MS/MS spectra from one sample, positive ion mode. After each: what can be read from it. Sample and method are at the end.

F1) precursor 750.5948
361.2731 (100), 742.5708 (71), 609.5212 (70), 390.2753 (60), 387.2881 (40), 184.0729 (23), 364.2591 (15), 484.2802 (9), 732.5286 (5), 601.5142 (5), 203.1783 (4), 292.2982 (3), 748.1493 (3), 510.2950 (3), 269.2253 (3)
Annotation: A weak lead: PE O-36:0;O, C41H84NO8P, [M+H]+. Confidence 0.59. It comes off at 6.8 min.
Peak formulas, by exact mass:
184.0729 = C5H15NO4P+
361.2731 = C23H37O3+
364.2591 = C18H39NO4P+
387.2881 = C25H39O3+
601.5142 = C39H69O4+ (C2H16NO4P lost)
609.5212 = C34H74O6P+ (C7H11NO2 lost)

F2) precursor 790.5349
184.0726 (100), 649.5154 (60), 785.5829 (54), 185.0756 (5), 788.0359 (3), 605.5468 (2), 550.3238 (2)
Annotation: Best ion formula, uncertain: C45H77NO8P+. It comes off at 6.5 min.

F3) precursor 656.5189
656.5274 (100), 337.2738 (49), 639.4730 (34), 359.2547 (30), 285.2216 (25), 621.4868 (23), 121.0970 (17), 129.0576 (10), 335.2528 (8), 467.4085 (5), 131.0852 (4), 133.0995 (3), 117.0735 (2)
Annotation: Best ion formula, uncertain: C41H70NO5+. Confidence 0.75. It comes off at 6.9 min.
Peak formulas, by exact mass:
131.0852 = C10H11+
285.2216 = C20H29O+
337.2738 = C21H37O3+
359.2547 = C23H35O3+
467.4085 = C29H55O4+ (C12H15NO lost)
621.4868 = C41H65O4+ (H2O + NH3 lost)
656.5274 = precursor

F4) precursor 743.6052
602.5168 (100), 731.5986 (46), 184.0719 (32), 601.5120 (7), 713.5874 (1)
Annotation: Probably SM 37:2;O2, C42H83N2O6P, as [M+H]+. Confidence 0.81. It comes off at 6.6 min.
Peak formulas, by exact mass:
184.0719 = C5H15NO4P+

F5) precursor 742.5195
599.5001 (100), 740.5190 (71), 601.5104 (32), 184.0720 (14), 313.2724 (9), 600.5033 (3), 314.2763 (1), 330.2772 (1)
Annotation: Best ion formula, uncertain: C41H75NO8P+. The selected precursor is its M+2 isotope peak. Confidence 0.77. It comes off at 6.5 min.

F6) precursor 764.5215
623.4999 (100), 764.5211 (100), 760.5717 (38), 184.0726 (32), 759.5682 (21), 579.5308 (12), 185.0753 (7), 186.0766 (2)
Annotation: Composition C43H75NO8P+; not identified further. It comes off at 6.3 min.

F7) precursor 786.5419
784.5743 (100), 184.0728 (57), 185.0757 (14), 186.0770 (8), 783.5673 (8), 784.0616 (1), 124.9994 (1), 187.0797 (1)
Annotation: Best ion formula, uncertain: C46H77NO7P+. It comes off at 6.4 min.

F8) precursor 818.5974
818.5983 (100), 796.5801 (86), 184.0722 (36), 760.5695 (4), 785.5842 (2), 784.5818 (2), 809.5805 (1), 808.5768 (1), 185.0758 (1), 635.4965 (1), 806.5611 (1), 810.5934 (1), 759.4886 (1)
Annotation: Best ion formula, uncertain: C48H85NO7P+. A better scan would help confirm this. It comes off at 6.7 min.

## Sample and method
Sample origin: Homo sapiens
Material: plasma
Project: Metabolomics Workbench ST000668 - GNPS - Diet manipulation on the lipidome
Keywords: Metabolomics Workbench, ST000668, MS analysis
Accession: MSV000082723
